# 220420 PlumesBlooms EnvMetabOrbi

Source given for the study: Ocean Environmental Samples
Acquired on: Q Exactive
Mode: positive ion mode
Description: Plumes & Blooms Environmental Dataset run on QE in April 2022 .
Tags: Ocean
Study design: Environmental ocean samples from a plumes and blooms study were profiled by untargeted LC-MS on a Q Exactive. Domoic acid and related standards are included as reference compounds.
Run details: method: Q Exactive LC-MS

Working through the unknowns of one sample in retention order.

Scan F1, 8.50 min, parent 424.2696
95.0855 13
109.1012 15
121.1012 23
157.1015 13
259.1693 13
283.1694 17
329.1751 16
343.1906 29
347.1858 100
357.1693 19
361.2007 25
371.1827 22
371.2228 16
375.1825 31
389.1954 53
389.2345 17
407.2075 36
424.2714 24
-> Main product ions: 361.2007 C21H29O5+, 347.1858 C20H27O5+, 343.1906 C21H27O4+. Likely formula C23H34O6 ([M+NH4]+, ion C23H38NO6+).

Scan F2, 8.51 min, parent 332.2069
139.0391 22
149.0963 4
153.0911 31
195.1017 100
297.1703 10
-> Likely formula C16H26O6 ([M+NH4]+, ion C16H30NO6+). Some main peaks are unassigned, so the spectrum may be mixed.

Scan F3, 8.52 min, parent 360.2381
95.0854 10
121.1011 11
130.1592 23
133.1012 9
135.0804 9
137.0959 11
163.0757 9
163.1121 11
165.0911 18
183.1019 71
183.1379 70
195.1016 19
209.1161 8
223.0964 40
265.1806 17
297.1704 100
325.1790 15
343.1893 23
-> Peaks explained: 297.1704 C16H25O5+, 195.1016 C11H15O3+, 183.1379 C11H19O2+, 183.1019 C10H15O3+, 165.0911 C10H13O2+, 130.1592 C8H20N+. Best ion formula, uncertain: C18H34NO6+.

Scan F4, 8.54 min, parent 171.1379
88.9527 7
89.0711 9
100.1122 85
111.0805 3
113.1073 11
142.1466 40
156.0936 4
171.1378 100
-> Likely formula C10H18O2 ([M+H]+, ion C10H19O2+). Some main peaks are unassigned, so the spectrum may be mixed.

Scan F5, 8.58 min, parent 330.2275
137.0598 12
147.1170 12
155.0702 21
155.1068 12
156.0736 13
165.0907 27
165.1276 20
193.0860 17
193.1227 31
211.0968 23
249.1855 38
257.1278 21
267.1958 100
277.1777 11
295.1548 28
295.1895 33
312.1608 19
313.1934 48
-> Fragment formulas: 267.1958 C16H27O3+, 249.1855 C16H25O2+, 165.0907 C10H13O2+, 155.0702 C8H11O3+. Best ion formula, uncertain: C17H32NO5+.

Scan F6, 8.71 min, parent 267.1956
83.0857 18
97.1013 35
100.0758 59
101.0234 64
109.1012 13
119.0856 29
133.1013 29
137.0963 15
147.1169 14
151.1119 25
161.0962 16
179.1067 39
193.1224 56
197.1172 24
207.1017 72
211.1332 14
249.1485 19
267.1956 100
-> Composition C16H27O3+; not identified further.

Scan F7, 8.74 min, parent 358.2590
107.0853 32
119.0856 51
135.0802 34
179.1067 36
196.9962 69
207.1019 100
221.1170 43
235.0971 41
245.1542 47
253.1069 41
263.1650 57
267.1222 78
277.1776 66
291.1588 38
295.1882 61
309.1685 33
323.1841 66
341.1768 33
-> Best ion formula, uncertain: C19H36NO5+. This scan alone may not settle the call.

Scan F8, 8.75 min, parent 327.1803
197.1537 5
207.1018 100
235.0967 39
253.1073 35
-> Assigned ions: 253.1073 C13H17O5+, 207.1018 C12H15O3+, 197.1537 C12H21O2+. Likely formula C17H26O6 ([M+H]+, ion C17H27O6+).

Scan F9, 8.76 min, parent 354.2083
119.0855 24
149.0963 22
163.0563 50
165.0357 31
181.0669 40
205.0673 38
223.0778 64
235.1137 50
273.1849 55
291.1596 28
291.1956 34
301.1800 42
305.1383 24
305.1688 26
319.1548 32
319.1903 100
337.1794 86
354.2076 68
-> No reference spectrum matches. No confident formula. Low-mass fragments fit 149.0963 C10H13O+, 119.0855 C9H11+.

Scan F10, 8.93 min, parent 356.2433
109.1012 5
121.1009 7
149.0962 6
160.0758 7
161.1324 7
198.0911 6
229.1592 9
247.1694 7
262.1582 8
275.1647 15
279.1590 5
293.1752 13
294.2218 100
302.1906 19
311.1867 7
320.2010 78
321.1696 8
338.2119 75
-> Best ion formula, uncertain: C19H34NO5+. This scan alone may not settle the call.

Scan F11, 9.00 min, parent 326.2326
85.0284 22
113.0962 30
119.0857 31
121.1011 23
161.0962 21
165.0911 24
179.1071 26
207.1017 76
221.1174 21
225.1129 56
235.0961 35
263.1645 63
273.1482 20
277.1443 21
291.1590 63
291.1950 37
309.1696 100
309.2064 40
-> Likely formula C18H28O4 ([M+NH4]+, ion C18H32NO4+).

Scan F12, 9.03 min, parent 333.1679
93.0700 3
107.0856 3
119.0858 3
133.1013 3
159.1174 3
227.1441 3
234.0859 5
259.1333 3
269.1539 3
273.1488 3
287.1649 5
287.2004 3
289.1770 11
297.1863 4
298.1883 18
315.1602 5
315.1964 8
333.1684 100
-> Likely formula C17H26O5 ([M+Na]+, ion C17H26NaO5+). This ion alone may not settle the call.

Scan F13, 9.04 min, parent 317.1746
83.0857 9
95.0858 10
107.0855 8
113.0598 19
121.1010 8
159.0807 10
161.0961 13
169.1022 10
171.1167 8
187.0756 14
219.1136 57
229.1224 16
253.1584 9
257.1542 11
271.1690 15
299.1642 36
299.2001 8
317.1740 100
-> Composition C19H25O4+; not identified further.

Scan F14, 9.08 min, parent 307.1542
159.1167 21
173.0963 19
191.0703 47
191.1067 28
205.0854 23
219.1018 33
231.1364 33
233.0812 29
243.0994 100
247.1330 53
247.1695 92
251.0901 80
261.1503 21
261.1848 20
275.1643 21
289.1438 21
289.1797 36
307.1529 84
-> Fragment formulas: 247.1330 C15H19O3+, 233.0812 C13H13O4+, 219.1018 C13H15O3+, 191.0703 C11H11O3+. Composition C17H23O5+; not identified further.
Chance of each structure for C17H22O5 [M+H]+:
Tenulin, CC1CC2OC(=O)C3(C)C2C(OC3(C)O)C2(C)C(=O)C=CC12 (0.46)
CC(=O)OC1CC2(C)CCC3C(C)C(=O)OC3C2=C(C)C1=O (0.07)
other (0.47)

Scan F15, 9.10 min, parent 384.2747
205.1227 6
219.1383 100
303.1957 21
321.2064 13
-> Main product ions: 321.2064 C19H29O4+, 303.1957 C19H27O3+, 205.1227 C13H17O2+. Likely formula C21H34O5 ([M+NH4]+, ion C21H38NO5+). Some main peaks are unassigned, so the spectrum may be mixed.

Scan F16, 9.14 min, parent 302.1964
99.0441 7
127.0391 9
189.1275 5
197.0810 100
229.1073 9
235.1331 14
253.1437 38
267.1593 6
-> Likely formula C15H24O5 ([M+NH4]+, ion C15H28NO5+). Some main peaks are unassigned, so the spectrum may be mixed.

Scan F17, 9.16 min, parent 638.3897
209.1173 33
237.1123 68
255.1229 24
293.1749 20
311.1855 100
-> Best ion formula, uncertain: C34H56NO10+. This ion alone may not settle the call.

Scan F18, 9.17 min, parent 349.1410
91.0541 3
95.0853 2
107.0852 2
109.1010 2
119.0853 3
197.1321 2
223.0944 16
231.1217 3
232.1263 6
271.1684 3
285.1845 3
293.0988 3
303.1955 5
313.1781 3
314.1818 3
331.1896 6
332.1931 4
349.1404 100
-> Best ion formula, uncertain: C17H26KO5+. This ion alone may not settle the call.

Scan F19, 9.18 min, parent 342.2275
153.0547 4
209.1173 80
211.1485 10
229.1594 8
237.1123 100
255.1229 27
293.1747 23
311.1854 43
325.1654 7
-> Likely formula C18H28O5 ([M+NH4]+, ion C18H32NO5+).

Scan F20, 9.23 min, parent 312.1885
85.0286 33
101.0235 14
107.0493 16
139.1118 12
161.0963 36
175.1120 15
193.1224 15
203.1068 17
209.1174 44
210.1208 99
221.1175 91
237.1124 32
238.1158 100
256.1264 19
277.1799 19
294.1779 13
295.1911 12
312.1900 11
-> Best ion formula, uncertain: C17H27O5+. What was isolated is the M+1 isotope of that ion.

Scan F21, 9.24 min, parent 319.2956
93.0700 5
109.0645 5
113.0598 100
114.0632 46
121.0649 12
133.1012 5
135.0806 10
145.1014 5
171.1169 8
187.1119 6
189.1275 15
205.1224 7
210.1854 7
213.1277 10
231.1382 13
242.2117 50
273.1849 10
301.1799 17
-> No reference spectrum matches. No confident formula. Low-mass fragments fit 113.0598 C6H9O2+, 109.0645 C7H9O+, 93.0700 C7H9+.

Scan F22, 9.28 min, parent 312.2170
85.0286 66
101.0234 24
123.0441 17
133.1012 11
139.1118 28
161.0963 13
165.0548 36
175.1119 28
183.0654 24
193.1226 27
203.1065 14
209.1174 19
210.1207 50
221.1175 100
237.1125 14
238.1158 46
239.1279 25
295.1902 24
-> Likely formula C17H26O4 ([M+NH4]+, ion C17H30NO4+).

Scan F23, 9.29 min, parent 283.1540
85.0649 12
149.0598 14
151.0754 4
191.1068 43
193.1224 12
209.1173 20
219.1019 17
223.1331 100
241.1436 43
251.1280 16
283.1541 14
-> Likely formula C15H22O5 ([M+H]+, ion C15H23O5+).

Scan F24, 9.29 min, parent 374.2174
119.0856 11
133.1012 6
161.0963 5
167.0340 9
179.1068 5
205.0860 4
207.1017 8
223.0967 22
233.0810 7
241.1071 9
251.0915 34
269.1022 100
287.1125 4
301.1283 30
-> Assigned ions: 301.1283 C14H21O7+, 119.0856 C9H11+. Likely formula C18H28O7 ([M+NH4]+, ion C18H32NO7+). Some main peaks are unassigned, so the spectrum may be mixed.

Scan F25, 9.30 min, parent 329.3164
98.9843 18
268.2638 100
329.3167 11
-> [M+H]+ of C19H40N2O2; a weak lead is N,N-dimethyl-3-(tetradecanoylamino)propan-1-amine oxide, CCCCCCCCCCCCCC(=O)NCCC[N+](C)(C)[O-] or something close to it. Likely class: Fatty Acyls.
Chance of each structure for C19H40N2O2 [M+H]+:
N,N-dimethyl-3-(tetradecanoylamino)propan-1-amine oxide, CCCCCCCCCCCCCC(=O)NCCC[N+](C)(C)[O-] (0.57)
other (0.43)
